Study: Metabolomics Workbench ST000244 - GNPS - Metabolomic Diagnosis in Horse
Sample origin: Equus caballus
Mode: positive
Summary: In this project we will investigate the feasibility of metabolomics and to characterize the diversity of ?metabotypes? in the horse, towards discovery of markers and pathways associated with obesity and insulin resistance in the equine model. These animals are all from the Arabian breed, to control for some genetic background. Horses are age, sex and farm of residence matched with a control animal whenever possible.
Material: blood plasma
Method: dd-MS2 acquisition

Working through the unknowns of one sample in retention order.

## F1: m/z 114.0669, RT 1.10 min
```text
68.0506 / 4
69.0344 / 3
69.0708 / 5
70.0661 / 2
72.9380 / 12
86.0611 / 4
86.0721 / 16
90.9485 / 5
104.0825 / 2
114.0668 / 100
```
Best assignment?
Likely formula C4H7N3O ([M+H]+, ion C4H8N3O+).

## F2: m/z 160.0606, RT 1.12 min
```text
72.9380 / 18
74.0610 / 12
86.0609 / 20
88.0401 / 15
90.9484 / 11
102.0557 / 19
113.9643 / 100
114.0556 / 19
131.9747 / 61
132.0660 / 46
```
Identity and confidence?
Best ion formula, uncertain: C6H10NO4+. Possibly formed in the source. Some main peaks are unassigned, so the spectrum may be mixed.

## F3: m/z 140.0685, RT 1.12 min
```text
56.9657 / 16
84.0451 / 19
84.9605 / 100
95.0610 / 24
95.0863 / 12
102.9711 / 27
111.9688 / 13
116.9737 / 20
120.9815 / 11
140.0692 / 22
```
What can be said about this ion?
Low-mass fragments fit 95.0610 C5H7N2+, 84.0451 C4H6NO+. Formula: undetermined. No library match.

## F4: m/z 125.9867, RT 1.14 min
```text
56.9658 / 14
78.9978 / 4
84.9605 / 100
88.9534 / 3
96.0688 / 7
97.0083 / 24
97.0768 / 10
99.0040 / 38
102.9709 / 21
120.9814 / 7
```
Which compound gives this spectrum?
Reads as inorganic or metal-containing ion.

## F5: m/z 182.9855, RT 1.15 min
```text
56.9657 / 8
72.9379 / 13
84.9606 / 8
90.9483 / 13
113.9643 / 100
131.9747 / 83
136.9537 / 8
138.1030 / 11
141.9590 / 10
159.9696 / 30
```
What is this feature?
Reads as inorganic or metal-containing ion.

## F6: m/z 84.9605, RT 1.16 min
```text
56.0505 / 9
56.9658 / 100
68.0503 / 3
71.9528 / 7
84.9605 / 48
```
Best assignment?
Mass differences fit CO to 56.9658. Formula: undetermined. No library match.

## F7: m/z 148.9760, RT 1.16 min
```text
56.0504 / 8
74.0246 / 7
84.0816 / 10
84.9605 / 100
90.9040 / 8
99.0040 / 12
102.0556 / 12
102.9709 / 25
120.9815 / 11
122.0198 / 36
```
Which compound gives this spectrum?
Reads as inorganic or metal-containing ion.

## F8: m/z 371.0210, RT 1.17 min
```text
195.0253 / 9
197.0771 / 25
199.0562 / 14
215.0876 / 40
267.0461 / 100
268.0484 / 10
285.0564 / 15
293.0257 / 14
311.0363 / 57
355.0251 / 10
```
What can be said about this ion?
Candidate ion formulas, none certain: C10H15N2O9S2+ 0.15. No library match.

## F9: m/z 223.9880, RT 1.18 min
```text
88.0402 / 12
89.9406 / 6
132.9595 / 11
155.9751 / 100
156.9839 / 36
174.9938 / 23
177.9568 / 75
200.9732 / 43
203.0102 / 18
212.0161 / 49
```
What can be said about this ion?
Reads as inorganic or metal-containing ion.

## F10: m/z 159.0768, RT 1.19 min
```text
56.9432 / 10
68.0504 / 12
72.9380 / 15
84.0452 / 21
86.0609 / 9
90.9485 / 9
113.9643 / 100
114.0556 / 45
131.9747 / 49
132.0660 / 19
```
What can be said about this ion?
The ion is C6H11N2O3+. Some main peaks are unassigned, so the spectrum may be mixed.

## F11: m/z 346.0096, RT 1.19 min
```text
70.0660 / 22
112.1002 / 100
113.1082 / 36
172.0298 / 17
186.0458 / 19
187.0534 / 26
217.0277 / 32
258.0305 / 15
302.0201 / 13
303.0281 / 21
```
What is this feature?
Mass differences fit CO2 to 302.0201. Low-mass fragments fit 113.1082 C6H13N2+, 70.0660 C4H8N+. Formula: undetermined. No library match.

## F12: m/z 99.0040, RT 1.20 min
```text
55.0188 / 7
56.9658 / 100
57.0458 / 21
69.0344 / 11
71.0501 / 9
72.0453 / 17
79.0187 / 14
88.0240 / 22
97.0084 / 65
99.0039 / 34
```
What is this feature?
Formula: undetermined. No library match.

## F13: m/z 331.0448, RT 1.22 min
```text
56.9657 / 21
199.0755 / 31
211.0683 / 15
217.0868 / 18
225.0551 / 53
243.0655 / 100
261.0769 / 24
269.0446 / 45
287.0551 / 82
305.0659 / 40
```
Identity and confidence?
Mass differences fit CO2 to 287.0551. Formula: undetermined. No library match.

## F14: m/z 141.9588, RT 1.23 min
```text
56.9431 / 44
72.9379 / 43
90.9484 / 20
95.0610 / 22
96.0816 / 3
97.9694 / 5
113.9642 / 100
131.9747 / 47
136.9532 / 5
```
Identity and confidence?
Reads as inorganic or metal-containing ion.

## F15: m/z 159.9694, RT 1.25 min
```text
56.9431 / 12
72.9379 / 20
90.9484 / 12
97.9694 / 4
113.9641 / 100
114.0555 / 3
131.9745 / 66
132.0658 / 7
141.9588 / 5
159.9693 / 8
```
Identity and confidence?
Reads as inorganic or metal-containing ion.

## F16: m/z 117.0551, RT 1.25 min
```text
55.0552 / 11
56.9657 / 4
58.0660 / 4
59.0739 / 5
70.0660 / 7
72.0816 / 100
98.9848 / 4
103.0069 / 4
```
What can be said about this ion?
Best ion formula, uncertain: C5H9O3+. The call may need more than this one scan. Some main peaks are unassigned, so the spectrum may be mixed.

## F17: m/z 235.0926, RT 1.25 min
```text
56.0504 / 25 "C3H6N+"
102.0555 / 100 "C4H8NO2+ from *CCNCC(=O)O"
114.0554 / 8 "C5H8NO2+"
130.0502 / 11 "C5H8NO3+"
132.0658 / 28 "C5H10NO3+"
160.0608 / 34 "C6H10NO4+ from *CCN(CC(=O)O)CC(=O)O"
189.0187 / 5
189.0874 / 16 "C7H13N2O4+"
217.0820 / 6 "C8H13N2O5+"
235.0931 / 9 "precursor"
```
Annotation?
Likely Ethylenediaminetriacetic acid, O=C(O)CNCCN(CC(=O)O)CC(=O)O (C8H14N2O6, [M+H]+). Likely class: Carboxylic acids and derivatives.
Structure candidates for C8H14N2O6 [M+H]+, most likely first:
- 0.70 Ethylenediaminetriacetic acid, O=C(O)CNCCN(CC(=O)O)CC(=O)O
- 0.30 other

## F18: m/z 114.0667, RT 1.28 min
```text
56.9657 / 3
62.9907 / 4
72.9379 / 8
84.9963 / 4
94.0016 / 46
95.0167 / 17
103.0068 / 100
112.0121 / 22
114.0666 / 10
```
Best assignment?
Best ion formula, uncertain: C4H8N3O+. A better scan would help confirm this. Some main peaks are unassigned, so the spectrum may be mixed.

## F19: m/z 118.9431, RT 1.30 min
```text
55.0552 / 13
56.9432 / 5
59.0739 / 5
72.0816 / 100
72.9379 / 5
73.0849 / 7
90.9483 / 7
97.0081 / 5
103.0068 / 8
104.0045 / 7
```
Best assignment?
Reads as iron adduct ion (FeCH3O3+). A better scan would help confirm this.

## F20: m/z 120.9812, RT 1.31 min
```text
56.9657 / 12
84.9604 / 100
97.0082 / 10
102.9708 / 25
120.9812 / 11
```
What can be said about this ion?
Reads as inorganic or metal-containing ion.

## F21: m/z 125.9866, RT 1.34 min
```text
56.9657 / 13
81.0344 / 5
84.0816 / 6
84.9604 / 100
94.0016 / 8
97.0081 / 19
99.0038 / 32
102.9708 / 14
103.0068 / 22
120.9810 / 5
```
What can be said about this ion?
Reads as inorganic or metal-containing ion.

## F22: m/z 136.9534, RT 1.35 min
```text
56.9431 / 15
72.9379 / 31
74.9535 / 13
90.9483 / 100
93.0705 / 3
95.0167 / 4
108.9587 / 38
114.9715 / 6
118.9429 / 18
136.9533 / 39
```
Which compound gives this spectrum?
Reads as inorganic or metal-containing ion.

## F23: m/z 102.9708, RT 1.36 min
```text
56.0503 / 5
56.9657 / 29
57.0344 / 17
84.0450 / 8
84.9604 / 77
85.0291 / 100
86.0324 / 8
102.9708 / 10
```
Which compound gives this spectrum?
Mass differences fit H2O to 84.9604, CH2O2 to 56.9657. Formula: undetermined. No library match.

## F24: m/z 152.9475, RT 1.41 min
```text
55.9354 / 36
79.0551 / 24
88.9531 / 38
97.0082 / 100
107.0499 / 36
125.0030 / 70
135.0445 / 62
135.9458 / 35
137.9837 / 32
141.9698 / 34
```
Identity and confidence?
Reads as inorganic or metal-containing ion.

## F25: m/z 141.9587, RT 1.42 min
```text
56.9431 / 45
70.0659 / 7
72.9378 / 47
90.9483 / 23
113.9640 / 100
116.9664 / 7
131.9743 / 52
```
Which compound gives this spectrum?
Reads as inorganic or metal-containing ion.

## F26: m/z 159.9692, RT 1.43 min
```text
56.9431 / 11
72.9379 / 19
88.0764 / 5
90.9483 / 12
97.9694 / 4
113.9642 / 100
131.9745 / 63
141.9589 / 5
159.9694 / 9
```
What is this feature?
Reads as inorganic or metal-containing ion.

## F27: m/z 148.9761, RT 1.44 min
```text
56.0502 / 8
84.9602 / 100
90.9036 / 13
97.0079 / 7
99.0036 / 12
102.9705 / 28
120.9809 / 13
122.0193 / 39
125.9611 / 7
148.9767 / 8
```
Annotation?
Reads as inorganic or metal-containing ion.

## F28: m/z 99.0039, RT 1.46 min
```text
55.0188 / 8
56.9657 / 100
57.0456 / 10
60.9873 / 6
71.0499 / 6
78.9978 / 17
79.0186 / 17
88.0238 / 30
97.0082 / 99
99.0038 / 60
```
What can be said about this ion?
Mass differences fit HF to 78.9978. Formula: undetermined. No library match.

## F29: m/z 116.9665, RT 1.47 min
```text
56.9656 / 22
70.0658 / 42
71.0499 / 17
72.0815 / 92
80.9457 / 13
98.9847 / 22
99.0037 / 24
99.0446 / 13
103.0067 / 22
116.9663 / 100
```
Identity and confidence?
Mass differences fit 2 H2O to 80.9457. Formula: undetermined. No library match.

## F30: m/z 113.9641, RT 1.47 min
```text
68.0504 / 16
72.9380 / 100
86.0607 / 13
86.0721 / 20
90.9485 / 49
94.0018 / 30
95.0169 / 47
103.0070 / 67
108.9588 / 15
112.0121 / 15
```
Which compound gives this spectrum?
Formula: undetermined. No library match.

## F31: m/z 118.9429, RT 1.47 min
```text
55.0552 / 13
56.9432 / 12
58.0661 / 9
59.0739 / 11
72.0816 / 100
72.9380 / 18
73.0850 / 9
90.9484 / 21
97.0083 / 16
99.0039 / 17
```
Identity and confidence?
Reads as iron adduct ion (FeCH3O3+).

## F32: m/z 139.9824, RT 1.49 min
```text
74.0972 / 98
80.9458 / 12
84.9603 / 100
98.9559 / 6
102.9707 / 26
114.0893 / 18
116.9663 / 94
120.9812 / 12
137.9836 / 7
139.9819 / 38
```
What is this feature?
Reads as inorganic or metal-containing ion.

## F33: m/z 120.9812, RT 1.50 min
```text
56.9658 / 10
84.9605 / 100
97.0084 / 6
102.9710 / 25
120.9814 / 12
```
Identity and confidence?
Reads as inorganic or metal-containing ion.

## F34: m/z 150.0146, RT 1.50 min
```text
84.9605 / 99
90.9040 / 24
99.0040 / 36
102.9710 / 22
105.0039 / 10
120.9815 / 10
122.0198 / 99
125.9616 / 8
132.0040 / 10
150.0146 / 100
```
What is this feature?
Reads as inorganic or metal-containing ion.
